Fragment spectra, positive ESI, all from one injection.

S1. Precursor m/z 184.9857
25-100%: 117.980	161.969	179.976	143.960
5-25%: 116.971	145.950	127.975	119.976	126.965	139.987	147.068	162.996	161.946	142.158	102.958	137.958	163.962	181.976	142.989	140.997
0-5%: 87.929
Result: Likely inorganic or metal-containing ion. Retention time: 13.9 min.

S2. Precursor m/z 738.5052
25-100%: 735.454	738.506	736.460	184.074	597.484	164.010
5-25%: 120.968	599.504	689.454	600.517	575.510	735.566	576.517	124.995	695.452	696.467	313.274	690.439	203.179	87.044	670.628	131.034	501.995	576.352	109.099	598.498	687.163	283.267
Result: Ion formula probably C39H74NNaO8P+. Retention time: 13.9 min.

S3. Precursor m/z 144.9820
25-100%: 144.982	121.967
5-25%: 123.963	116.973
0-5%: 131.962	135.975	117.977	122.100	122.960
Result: Likely inorganic or metal-containing ion. Retention time: 13.9 min.

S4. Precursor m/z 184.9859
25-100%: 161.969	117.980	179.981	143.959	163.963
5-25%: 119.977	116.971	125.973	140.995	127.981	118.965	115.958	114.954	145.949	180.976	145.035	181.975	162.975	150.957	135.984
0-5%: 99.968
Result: Likely inorganic or metal-containing ion. Retention time: 13.9 min.

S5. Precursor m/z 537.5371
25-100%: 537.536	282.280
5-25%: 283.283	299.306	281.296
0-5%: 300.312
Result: Composition C34H69N2O2+; not identified further. Retention time: 14.2 min.

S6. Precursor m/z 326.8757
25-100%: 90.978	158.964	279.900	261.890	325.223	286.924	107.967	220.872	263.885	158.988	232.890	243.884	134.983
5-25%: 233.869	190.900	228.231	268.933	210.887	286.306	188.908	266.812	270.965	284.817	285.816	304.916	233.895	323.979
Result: Likely inorganic or metal-containing ion. Retention time: 14.4 min.

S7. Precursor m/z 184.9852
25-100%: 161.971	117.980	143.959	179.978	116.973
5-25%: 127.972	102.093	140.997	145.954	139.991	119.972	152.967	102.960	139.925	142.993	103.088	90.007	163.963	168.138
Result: Likely inorganic or metal-containing ion. Retention time: 14.4 min.

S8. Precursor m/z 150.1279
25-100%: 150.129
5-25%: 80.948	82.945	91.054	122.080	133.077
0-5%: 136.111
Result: Ion formula probably C10H16N+. Retention time: 14.4 min.

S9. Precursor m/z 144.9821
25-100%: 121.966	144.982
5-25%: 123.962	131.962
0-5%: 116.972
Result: Likely inorganic or metal-containing ion. Retention time: 14.4 min.

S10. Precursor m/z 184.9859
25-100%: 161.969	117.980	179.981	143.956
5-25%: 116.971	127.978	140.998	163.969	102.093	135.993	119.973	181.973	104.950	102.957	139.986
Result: Likely inorganic or metal-containing ion. Retention time: 14.4 min.

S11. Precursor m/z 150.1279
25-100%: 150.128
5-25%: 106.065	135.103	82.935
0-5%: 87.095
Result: Composition C10H16N+; not identified further. Retention time: 14.4 min.

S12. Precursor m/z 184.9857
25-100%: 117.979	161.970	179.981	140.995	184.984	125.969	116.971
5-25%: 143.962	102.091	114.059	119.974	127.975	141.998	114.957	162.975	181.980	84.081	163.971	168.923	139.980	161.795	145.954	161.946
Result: Likely inorganic or metal-containing ion. Retention time: 14.4 min.

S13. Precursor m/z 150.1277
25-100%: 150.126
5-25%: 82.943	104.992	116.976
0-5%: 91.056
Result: Ion formula probably C10H16N+. Retention time: 14.4 min.

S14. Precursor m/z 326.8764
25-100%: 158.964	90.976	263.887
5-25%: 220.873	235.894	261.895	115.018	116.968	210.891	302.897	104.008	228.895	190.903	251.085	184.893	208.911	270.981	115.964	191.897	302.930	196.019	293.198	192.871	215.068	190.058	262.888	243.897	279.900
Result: Likely inorganic or metal-containing ion. Retention time: 14.5 min.

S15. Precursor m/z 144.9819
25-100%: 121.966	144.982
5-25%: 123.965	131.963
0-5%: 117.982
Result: Likely inorganic or metal-containing ion. Retention time: 14.5 min.

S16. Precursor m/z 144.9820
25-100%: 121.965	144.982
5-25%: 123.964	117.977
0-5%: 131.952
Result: Likely inorganic or metal-containing ion. Retention time: 14.5 min.

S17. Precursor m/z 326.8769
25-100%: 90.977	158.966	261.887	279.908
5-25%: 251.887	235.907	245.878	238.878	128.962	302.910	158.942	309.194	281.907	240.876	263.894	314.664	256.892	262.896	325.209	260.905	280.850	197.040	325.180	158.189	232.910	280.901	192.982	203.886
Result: Likely inorganic or metal-containing ion. Retention time: 14.5 min.

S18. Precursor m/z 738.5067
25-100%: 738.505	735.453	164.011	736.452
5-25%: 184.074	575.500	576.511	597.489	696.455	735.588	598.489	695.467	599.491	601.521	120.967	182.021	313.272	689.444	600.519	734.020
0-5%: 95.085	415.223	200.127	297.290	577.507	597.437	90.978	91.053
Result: Ion formula probably C39H74NNaO8P+. This ion alone may not settle the call. Retention time: 14.5 min.
Peak formulas, by exact mass: m/z 738.505 precursor | m/z 696.455 C36H68NNaO8P+ (C3H6 lost) | m/z 575.500 C35H68NaO4+ | m/z 200.127 C8H19NNaO3+ | m/z 95.085 C7H11+ | m/z 90.978 C3NaO2+

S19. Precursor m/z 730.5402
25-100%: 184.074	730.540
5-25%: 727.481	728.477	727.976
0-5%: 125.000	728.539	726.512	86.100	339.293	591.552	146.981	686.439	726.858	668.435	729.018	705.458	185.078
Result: Ion C40H77NO8P+, likely [M+H]+ of C40H76NO8P; structure open. Class: Glycerophospholipids. A better scan would help confirm this. Retention time: 14.6 min.
Peak formulas, by exact mass: m/z 730.540 precursor | m/z 184.074 C5H15NO4P+ | m/z 125.000 C2H6O4P+

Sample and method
Species: Mus musculus
Mass spectrometer: Bruker impact HD (Q-TOF)
Material: fetal intestine
Time: embryonic day 17.5
Dataset: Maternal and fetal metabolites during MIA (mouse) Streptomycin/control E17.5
